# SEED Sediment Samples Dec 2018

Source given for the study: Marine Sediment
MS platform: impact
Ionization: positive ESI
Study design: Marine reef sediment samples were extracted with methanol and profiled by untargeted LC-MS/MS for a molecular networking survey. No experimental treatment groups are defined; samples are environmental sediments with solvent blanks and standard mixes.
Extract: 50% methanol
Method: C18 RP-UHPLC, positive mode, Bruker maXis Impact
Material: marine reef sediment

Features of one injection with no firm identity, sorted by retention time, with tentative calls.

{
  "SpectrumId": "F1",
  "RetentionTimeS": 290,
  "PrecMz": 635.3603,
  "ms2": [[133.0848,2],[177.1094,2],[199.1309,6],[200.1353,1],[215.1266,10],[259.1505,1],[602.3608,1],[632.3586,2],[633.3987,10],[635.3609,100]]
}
Fragments with one fitting formula: 133.0848 C6H13O3+. Commonly read as 133.0848 (polyethylene glycol unit), though other structures fit.

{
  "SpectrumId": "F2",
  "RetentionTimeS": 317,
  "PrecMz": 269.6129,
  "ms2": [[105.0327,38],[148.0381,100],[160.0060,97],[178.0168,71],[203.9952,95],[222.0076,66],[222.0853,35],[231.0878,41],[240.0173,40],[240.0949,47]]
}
No confident match or formula.

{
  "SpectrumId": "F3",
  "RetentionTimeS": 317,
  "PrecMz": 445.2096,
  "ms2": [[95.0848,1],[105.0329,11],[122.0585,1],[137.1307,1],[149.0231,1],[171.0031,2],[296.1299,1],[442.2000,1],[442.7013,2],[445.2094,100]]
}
Likely formula C25H30N2O4 ([M+Na]+, ion C25H30N2NaO4+). Class: Benzene and substituted derivatives. This ion alone may not settle the call. Confidence 0.83.
Fragment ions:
m/z 95.0848 C7H11+
m/z 105.0329 C7H5O+
m/z 122.0585 C7H8NO+
m/z 137.1307 C10H17+
m/z 149.0231 C8H5O3+

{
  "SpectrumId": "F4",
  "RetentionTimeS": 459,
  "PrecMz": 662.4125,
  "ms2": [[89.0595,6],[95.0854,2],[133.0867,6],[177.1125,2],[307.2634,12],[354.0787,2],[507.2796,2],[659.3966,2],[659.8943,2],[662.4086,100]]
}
Fragments with one fitting formula: 95.0854 C7H11+, 89.0595 C4H9O2+. Commonly read as 89.0595 (polyethylene glycol unit), though other structures fit.

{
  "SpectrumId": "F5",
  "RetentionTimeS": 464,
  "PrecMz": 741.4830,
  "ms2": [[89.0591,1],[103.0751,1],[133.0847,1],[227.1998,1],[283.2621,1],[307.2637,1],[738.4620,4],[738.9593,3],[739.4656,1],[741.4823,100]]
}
Fragments with one fitting formula: 103.0751 C5H11O2+, 89.0591 C4H9O2+. Commonly read as 89.0591 (polyethylene glycol unit), though other structures fit.

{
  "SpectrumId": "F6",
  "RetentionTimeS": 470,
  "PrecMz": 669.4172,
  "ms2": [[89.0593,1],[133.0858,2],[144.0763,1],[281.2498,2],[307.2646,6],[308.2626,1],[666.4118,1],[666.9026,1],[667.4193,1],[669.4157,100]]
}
Fragments with one fitting formula: 144.0763 C5H10N3O2+, 89.0593 C4H9O2+. Commonly read as 89.0593 (polyethylene glycol unit), though other structures fit.

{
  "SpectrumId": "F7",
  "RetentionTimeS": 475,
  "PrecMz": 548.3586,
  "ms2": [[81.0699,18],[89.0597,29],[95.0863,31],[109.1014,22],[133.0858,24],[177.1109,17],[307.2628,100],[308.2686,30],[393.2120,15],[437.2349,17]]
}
Tentative composition C31H50NO7+.

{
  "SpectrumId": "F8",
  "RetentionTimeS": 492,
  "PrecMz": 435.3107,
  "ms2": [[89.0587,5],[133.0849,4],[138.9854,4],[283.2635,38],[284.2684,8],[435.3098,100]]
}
Fragments with one fitting formula: 133.0849 C6H13O3+, 89.0587 C4H9O2+.
